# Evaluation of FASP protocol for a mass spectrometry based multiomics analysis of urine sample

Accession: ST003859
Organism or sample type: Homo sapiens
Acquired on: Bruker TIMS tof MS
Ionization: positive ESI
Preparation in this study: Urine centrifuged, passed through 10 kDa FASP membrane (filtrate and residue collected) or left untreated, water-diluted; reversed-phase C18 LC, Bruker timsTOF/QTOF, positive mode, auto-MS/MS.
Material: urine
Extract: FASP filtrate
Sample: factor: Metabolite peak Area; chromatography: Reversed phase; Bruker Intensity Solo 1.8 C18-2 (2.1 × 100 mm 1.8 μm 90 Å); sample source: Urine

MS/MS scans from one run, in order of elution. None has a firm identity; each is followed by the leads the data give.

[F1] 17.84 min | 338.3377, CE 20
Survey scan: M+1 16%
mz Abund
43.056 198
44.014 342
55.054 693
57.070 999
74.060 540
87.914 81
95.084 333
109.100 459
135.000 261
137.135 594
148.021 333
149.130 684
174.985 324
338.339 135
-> Tentatively the lipid FA 22:1 amide (C22H43NO, [M+H]+).
Fragment ions: m/z 43.056 C3H7+; m/z 44.014 CH2NO+; m/z 55.054 C4H7+; m/z 57.070 C4H9+; m/z 74.060 C3H8NO+; m/z 95.084 C7H11+; m/z 109.100 C8H13+; m/z 149.130 C11H17+; m/z 338.339 C22H44NO+ precursor

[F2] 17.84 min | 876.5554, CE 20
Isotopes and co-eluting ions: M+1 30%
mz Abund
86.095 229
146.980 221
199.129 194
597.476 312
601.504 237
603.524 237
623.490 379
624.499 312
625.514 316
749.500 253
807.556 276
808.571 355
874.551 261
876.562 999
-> By mass alone: 86.095 C5H12N+.

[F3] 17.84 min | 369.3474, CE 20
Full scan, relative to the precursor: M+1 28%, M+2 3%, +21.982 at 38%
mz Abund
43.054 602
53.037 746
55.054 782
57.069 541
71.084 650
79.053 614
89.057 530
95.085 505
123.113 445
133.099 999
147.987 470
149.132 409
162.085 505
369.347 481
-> Candidate ion formulas, none certain: C27H45+ (score 0.62, explains 65%). Under C27H45+: fragments: 149.132 C11H17+, 133.099 C10H13+, 95.085 C7H11+, 79.053 C6H7+, 71.084 C5H11+, 57.069 C4H9+, 55.054 C4H7+, 53.037 C4H5+, 43.054 C3H7+.

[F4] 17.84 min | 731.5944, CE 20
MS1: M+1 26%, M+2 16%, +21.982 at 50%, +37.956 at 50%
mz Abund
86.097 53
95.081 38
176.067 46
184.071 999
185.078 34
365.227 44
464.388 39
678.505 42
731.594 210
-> The ion is C41H84N2O6P+. This scan alone may not settle the call.
Fragment ions: m/z 86.097 C5H12N+; m/z 184.071 C5H15NO4P+; m/z 731.594 C41H84N2O6P+ precursor

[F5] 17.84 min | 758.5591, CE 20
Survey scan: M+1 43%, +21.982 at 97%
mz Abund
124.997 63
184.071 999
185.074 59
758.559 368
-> Likely the lipid PC 34:2 (C42H80NO8P, [M+H]+). This scan alone may not settle the call.
Fragment ions: m/z 184.071 C5H15NO4P+; m/z 758.559 C42H81NO8P+ precursor

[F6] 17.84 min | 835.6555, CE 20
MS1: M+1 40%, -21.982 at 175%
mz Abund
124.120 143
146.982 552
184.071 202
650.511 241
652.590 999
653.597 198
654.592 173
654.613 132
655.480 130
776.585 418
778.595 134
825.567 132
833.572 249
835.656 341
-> Best ion formula, uncertain: C47H93N2NaO6P+. This scan alone may not settle the call.
Fragment ions: m/z 776.585 C44H84NNaO6P+ loss of C3H9N; m/z 835.656 C47H93N2NaO6P+ precursor

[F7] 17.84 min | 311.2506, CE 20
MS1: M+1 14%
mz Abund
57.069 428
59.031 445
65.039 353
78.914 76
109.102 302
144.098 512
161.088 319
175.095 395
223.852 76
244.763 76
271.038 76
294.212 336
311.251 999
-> By mass alone: 109.102 C8H13+, 65.039 C5H5+, 57.069 C4H9+.

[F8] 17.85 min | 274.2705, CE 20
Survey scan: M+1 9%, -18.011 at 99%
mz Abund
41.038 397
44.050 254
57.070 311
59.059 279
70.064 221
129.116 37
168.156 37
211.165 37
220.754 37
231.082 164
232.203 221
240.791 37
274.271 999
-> C16H36NO2+; most likely C16H35NO2 as [M+H]+. No structure assigned. This scan alone may not settle the call.
Fragment ions: m/z 41.038 C3H5+; m/z 44.050 C2H6N+; m/z 57.070 C4H9+; m/z 70.064 C4H8N+; m/z 274.271 C16H36NO2+ precursor

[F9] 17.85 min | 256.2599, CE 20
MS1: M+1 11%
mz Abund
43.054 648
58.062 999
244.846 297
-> Best ion formula, uncertain: C16H34NO+. This scan alone may not settle the call. Much of the strong signal is not assigned to this ion.

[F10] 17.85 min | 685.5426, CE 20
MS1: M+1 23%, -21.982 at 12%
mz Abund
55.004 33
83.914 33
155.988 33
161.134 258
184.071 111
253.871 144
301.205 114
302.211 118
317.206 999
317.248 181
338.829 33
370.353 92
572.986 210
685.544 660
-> C45H74NaO3+; most likely C45H74O3 as [M+Na]+. No structure assigned. This scan alone may not settle the call.
Fragment ions: m/z 317.248 C21H33O2+; m/z 685.544 C45H74NaO3+ precursor

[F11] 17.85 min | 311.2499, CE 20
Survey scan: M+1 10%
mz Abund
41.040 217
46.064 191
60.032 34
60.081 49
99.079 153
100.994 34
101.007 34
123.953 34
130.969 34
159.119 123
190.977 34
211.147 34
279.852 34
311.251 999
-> By mass alone: 60.081 C3H10N+, 46.064 C2H8N+, 41.040 C3H5+.

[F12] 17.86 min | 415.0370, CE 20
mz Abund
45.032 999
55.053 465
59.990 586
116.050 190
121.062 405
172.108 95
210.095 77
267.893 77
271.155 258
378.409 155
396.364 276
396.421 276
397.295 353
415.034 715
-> By mass alone: 55.053 C4H7+, 45.032 C2H5O+. Candidate ion formulas, none certain: C14H17N4O5P2S+ (score 0.21, explains 56%). The spectrum may be mixed.

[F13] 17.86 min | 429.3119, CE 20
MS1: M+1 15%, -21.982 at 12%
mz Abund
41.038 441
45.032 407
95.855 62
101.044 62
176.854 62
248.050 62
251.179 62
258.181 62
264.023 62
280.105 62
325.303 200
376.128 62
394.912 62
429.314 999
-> By mass alone: 45.032 C2H5O+, 41.038 C3H5+.

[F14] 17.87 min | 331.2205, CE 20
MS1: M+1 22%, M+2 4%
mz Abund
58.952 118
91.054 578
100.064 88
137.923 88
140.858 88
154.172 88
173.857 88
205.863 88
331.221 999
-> Candidate ion formulas, none certain: C16H31N2O5+ (score 0.12, explains 47%).

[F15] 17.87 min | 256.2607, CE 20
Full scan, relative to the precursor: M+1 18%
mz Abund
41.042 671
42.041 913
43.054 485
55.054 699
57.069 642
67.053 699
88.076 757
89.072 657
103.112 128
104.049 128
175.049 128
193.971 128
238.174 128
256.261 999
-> Best ion formula, uncertain: C16H34NO+.
Fragment ions: m/z 43.054 C3H7+; m/z 55.054 C4H7+; m/z 57.069 C4H9+; m/z 67.053 C5H7+; m/z 88.076 C4H10NO+; m/z 103.112 C6H15O+; m/z 256.261 C16H34NO+ precursor

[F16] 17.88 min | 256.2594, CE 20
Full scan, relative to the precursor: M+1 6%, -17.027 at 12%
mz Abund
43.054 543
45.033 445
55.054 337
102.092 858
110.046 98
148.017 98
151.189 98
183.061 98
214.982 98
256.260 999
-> C16H34NO+; most likely C16H33NO as [M+H]+. No structure assigned. This scan alone may not settle the call.
Fragment ions: m/z 43.054 C3H7+; m/z 45.033 C2H5O+; m/z 55.054 C4H7+; m/z 102.092 C5H12NO+; m/z 256.260 C16H34NO+ precursor

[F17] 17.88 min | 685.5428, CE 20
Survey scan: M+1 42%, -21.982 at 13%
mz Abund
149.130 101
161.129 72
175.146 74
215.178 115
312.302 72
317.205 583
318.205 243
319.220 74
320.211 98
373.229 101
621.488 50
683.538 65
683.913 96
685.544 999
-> C45H74NaO3+; most likely C45H74O3 as [M+Na]+. No structure assigned. This scan alone may not settle the call.
Fragment ions: m/z 317.205 C18H30NaO3+; m/z 319.220 C18H32NaO3+; m/z 685.544 C45H74NaO3+ precursor

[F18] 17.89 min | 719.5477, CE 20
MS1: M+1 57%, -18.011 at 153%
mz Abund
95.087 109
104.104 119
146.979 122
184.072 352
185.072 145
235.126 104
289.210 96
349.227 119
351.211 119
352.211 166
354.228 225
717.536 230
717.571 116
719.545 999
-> By mass alone: 95.087 C7H11+.

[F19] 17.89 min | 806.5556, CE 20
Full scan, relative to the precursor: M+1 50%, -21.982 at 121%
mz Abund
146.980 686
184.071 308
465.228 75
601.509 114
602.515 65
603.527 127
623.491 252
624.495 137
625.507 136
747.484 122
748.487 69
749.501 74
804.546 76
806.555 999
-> Mass differences fit C3H9N to 747.484.

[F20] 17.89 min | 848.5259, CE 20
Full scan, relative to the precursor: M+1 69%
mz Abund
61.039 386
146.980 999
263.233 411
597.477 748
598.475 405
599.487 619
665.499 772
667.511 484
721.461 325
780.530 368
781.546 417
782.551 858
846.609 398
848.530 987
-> Unassigned.

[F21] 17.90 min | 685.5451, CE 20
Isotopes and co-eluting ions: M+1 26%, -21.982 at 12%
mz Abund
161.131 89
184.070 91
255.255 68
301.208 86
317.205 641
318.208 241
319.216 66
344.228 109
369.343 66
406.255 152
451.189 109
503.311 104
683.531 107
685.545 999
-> Best ion formula, uncertain: C45H74NaO3+. This scan alone may not settle the call.

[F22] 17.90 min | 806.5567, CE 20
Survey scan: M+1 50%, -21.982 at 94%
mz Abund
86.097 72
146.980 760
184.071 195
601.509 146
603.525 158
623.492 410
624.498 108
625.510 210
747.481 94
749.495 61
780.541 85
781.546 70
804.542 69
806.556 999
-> Mass differences fit C3H9N to 747.481. By mass alone: 86.097 C5H12N+.

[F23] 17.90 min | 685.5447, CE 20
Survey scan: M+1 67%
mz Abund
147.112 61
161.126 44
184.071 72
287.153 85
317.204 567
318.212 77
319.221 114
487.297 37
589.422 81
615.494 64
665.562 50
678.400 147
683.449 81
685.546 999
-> C45H74NaO3+; most likely C45H74O3 as [M+Na]+. No structure assigned. This scan alone may not settle the call.
Fragment ions: m/z 317.204 C18H30NaO3+; m/z 319.221 C18H32NaO3+; m/z 685.546 C45H74NaO3+ precursor

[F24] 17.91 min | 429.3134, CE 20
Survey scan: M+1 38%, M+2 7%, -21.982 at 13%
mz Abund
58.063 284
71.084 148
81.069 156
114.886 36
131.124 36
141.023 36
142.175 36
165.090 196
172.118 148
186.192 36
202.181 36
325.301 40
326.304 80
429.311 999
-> By mass alone: 71.084 C5H11+, 58.063 C3H8N+.

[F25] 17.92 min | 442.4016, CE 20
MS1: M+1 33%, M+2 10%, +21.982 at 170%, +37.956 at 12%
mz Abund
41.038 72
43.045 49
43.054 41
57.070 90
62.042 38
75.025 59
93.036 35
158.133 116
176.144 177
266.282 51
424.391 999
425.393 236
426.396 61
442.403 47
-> Mass differences fit H2O to 424.391. Candidate ion formulas, none certain: C30H52NO+ (score 0.91, explains 47%). If right, neutral C30H51NO, [M+H]+. Under C30H52NO+: main product ions: 424.391 C30H50N+, 266.282 C18H36N+, 176.144 C12H18N+, 57.070 C4H9+, 43.054 C3H7+, 41.038 C3H5+.

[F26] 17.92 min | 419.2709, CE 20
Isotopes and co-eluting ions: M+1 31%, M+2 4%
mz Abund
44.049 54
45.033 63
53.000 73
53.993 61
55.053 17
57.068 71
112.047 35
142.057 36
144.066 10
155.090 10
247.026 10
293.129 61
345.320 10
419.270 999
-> By mass alone: 57.068 C4H9+, 55.053 C4H7+, 45.033 C2H5O+, 44.049 C2H6N+.

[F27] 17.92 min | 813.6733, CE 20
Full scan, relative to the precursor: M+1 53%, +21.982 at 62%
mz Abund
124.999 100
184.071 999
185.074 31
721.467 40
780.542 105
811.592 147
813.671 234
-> Likely the lipid SM 42:2;O2 (C47H93N2O6P, [M+H]+).
Fragment ions: m/z 184.071 C5H15NO4P+; m/z 813.671 C47H94N2O6P+ precursor

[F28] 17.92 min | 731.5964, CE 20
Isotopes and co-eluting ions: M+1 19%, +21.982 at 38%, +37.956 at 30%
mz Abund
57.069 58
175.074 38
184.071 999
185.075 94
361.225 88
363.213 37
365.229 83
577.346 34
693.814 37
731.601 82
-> Best ion formula, uncertain: C41H84N2O6P+.
Fragment ions: m/z 57.069 C4H9+; m/z 184.071 C5H15NO4P+; m/z 731.601 C41H84N2O6P+ precursor

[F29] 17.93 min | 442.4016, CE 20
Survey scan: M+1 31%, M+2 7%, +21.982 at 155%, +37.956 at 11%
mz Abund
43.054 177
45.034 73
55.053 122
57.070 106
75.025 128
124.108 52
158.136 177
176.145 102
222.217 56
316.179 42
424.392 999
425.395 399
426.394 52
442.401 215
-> Mass differences fit H2O to 424.392. Candidate ion formulas, none certain: C30H52NO+ (score 0.91, explains 59%). If right, neutral C30H51NO, [M+H]+. Under C30H52NO+: main product ions: 424.392 C30H50N+, 57.070 C4H9+, 55.053 C4H7+, 45.034 C2H5O+, 43.054 C3H7+.
